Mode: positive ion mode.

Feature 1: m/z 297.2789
strong (>30%): 55.055 [C4H7+] 57.071 [C4H9+] 67.055 [C5H7+] 69.070 [C5H9+] 81.070 [C6H9+] 83.086 [C6H11+] 93.070 [C7H9+] 95.086 [C7H11+] 97.101 [C7H13+] 247.242 [C18H31+ loss of CH6O2]
Annotation: A weak lead: FA 18:1 methyl ester, C19H36O2, [M+H]+. Retention time: 12 s.

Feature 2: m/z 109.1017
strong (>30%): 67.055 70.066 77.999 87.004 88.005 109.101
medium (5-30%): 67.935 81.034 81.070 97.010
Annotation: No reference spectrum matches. Formula: undetermined. Losses from the precursor: C2H4 to 81.070, C3H6 to 67.055. Low-mass fragments fit 81.070 C6H9+, 67.055 C5H7+. Retention time: 13 s.

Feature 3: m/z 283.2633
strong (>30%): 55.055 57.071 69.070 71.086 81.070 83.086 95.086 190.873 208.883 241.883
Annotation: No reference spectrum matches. Formula: undetermined. Low-mass fragments fit 95.086 C7H11+, 83.086 C6H11+, 81.070 C6H9+, 71.086 C5H11+, 69.070 C5H9+, 57.071 C4H9+, 55.055 C4H7+. Retention time: 13 s.

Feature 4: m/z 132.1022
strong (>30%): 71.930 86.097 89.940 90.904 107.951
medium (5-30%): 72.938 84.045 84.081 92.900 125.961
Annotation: Likely formula C6H13NO2 ([M+H]+, ion C6H14NO2+). Some main peaks are unassigned, so the spectrum may be mixed. Retention time: 13 s.

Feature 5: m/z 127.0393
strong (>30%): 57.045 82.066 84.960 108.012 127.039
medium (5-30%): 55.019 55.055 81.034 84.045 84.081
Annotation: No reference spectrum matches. Formula: undetermined. Losses from the precursor: CH2O2 to 81.034. Low-mass fragments fit 81.034 C5H5O+, 57.045 C2H5N2+, 55.055 C4H7+, 55.019 C3H3O+. Retention time: 13 s.

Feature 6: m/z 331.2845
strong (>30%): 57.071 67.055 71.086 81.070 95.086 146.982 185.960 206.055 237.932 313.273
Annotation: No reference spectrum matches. Formula: undetermined. Losses from the precursor: H2O to 313.273. Low-mass fragments fit 95.086 C7H11+, 81.070 C6H9+, 71.086 C5H11+, 67.055 C5H7+, 57.071 C4H9+. Retention time: 13 s.

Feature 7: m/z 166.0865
strong (>30%): 95.061 120.081 [C8H10N+ loss of CH2O2]
medium (5-30%): 84.960 103.055 [C8H7+ loss of CH5NO2] 121.084 124.051 124.087
weak (<5%): 93.070 166.086 [C9H12NO2+ precursor]
Annotation: Likely formula C9H11NO2 ([M+H]+, ion C9H12NO2+). Retention time: 14 s.
Chance of each structure for C9H11NO2 [M+H]+: Phenylalanine, NC(Cc1ccccc1)C(=O)O 0.14; 2-amino-2-cyclohepta-2,4,6-trien-1-ylacetic acid, NC(C(=O)O)C1C=CC=CC=C1 0.04; something else 0.82

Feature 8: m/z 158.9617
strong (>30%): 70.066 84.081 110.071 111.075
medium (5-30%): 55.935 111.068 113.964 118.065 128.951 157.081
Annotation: Likely inorganic or metal-containing ion. This scan alone may not settle the call. Retention time: 14 s.

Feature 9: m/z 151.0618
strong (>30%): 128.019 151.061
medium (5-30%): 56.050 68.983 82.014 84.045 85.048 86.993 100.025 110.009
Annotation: Ion formula probably C6H7N4O+. This scan alone may not settle the call. Some main peaks are unassigned, so the spectrum may be mixed. Retention time: 14 s.

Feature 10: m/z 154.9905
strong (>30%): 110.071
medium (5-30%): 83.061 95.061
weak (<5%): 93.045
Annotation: Probably not a sample metabolite as such: iron adduct ion, FeC4H7N2O+. This scan alone may not settle the call. Retention time: 14 s.

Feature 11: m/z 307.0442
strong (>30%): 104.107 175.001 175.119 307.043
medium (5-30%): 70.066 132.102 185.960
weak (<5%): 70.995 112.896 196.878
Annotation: Ion formula probably C10H12KN4O5+. This ion alone may not settle the call. Retention time: 16 s.

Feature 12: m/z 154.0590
strong (>30%): 136.048 [C4H7N3NaO+ loss of H2O]
medium (5-30%): 110.071
weak (<5%): 67.016 [C2H4NaO+ loss of C2H5N3O] 74.097 95.061 112.052 137.052 154.059 [C4H9N3NaO2+ precursor]
Annotation: [M+Na]+ of C4H9N3O2, probably Creatine, CN(CC(=O)O)C(=N)N. Class: Carboxylic acids and derivatives. This ion alone may not settle the call. Retention time: 16 s.

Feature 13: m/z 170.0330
strong (>30%): 152.022 [C4H7KN3O+ loss of H2O] 170.033 [C4H9KN3O2+ precursor]
medium (5-30%): 82.990 [C2H4KO+ loss of C2H5N3O] 83.009 101.020 110.984 [C3H4KO2+ loss of CH5N3] 119.030 129.015 147.024
weak (<5%): 124.087
Annotation: [M+K]+ of C4H9N3O2, probably Creatine, CN(CC(=O)O)C(=N)N. Class: Carboxylic acids and derivatives. This ion alone may not settle the call. Retention time: 16 s.

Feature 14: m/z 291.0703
strong (>30%): 118.086 159.028 [C5H4N4NaO+]
medium (5-30%): 70.066 [C4H8N+] 122.925 134.117 169.986 175.002 [C7H4NaO4+] 175.119 207.988 291.073 [C10H12N4NaO5+ precursor]
Annotation: [M+Na]+ of C10H12N4O5, probably Inosine, O=c1nc[nH]c2c1ncn2C1OC(CO)C(O)C1O. Class: Purine nucleosides. This scan alone may not settle the call. Retention time: 17 s.
Chance of each structure for C10H12N4O5 [M+Na]+: Inosine, O=c1nc[nH]c2c1ncn2C1OC(CO)C(O)C1O 0.80; something else 0.20

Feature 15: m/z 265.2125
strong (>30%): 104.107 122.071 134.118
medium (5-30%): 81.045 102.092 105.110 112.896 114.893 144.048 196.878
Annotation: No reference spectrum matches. Formula: undetermined. Low-mass fragments fit 134.118 C6H16NO2+, 122.071 C6H8N3+, 104.107 C5H14NO+, 102.092 C5H12NO+. Retention time: 17 s.

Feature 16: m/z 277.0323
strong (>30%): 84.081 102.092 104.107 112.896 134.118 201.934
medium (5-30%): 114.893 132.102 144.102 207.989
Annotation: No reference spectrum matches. Formula: undetermined. Retention time: 17 s.

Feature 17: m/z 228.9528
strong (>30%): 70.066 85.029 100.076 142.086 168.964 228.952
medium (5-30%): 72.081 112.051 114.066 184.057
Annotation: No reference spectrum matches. Formula: undetermined. Retention time: 17 s.

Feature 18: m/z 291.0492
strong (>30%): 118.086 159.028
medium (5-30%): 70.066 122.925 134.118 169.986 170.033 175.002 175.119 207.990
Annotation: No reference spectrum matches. Formula: undetermined. Low-mass fragments fit 70.066 C4H8N+. Retention time: 17 s.

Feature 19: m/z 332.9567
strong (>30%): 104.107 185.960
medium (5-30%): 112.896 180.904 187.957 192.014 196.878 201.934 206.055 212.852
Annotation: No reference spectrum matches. Formula: undetermined. Low-mass fragments fit 104.107 C5H14NO+. Retention time: 18 s.

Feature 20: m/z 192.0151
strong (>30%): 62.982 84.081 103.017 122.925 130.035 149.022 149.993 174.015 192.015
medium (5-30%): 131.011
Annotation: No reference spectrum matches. Formula: undetermined. Retention time: 18 s.

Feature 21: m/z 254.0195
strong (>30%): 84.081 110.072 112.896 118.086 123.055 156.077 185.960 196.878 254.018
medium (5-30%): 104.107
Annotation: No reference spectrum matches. Formula: undetermined. Retention time: 18 s.

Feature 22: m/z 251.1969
strong (>30%): 102.092 [C5H12NO+] 120.102 [C5H14NO2+] 134.118 [C6H16NO2+]
medium (5-30%): 70.066 [C4H8N+] 97.029 [C5H5O2+] 104.107 [C5H14NO+] 114.893 118.086 [C5H12NO2+] 119.090 232.118
Annotation: Composition C11H27N2O4+; not identified further. Class: Carboxylic acids and derivatives. This scan alone may not settle the call. Retention time: 18 s.
Chance of each structure for C11H23NO4 [M+NH4]+: tert-butyl N,N-bis(2-methoxyethyl)carbamate, COCCN(CCOC)C(=O)OC(C)(C)C 0.25; something else 0.75

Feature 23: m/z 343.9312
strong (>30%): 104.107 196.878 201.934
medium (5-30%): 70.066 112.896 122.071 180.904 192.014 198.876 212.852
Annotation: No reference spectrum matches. Formula: undetermined. Low-mass fragments fit 122.071 C6H8N3+, 104.107 C5H14NO+, 70.066 C4H8N+. Retention time: 18 s.

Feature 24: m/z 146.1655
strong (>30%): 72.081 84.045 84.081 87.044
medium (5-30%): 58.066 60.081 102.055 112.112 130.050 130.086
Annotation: [M+H]+ of C7H19N3: spermidine, NCCCCNCCCN. Some main peaks are unassigned, so the spectrum may be mixed. Retention time: 18 s.

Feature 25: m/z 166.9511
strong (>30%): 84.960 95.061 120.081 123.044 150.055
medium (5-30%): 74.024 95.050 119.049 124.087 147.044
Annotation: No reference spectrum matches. Formula: undetermined. Retention time: 19 s.

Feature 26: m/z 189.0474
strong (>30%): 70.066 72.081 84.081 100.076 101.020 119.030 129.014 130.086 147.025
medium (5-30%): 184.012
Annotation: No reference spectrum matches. Formula: undetermined. Retention time: 19 s.

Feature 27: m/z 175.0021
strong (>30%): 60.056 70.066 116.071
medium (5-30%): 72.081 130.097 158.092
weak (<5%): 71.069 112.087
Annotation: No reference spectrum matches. Formula: undetermined. Retention time: 19 s.

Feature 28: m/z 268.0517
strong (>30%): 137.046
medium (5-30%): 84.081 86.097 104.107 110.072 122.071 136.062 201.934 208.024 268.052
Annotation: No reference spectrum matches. Formula: undetermined. Low-mass fragments fit 122.071 C6H8N3+, 110.072 C5H8N3+. Retention time: 20 s.

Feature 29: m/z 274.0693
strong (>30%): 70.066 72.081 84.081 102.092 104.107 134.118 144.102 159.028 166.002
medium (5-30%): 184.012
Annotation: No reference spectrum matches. Candidate ion formulas, none certain: C7H17NO8P+, score 0.20. Low-mass fragments fit 134.118 C6H16NO2+, 104.107 C5H14NO+, 102.092 C5H12NO+, 84.081 C5H10N+, 72.081 C4H10N+, 70.066 C4H8N+. Retention time: 20 s.

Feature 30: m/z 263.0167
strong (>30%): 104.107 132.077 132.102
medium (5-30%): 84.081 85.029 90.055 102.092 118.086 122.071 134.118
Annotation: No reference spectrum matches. Formula: undetermined. Low-mass fragments fit 85.029 C4H5O2+. Retention time: 20 s.

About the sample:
Organism or sample type: Mus musculus
Mass spectrometer: Q Exactive Plus
Treatment: vehicle
Time: 10 days of treatment
Health: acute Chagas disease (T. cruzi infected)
Material: large intestine tissue
Intestine segment position: C
Dataset: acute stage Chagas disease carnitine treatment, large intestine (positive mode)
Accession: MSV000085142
